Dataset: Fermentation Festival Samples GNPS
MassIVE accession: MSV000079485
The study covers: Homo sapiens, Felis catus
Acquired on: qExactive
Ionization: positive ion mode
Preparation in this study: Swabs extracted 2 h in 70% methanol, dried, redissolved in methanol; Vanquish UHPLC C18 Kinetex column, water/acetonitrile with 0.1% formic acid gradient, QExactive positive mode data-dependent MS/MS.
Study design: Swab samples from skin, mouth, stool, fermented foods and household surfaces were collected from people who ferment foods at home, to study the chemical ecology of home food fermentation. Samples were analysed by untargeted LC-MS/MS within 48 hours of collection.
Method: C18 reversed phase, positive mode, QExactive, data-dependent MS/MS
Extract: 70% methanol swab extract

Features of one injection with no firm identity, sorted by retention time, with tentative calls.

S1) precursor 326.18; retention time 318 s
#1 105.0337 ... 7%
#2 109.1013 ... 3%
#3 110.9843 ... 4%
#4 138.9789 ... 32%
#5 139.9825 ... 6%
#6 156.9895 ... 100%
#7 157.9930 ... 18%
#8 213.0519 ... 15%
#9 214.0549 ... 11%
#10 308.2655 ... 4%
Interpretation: Ion formula probably C14H30O6P+. The selected precursor is its M+1 isotope peak.

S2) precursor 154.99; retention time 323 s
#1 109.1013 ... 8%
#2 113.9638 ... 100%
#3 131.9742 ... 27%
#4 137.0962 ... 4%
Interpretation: Reads as inorganic or metal-containing ion.

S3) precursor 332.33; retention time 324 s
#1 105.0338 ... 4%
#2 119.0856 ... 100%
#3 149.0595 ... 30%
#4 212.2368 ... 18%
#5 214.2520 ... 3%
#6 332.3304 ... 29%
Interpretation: Fragments with one fitting formula: 119.0856 C9H11+. No confident formula. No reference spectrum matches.
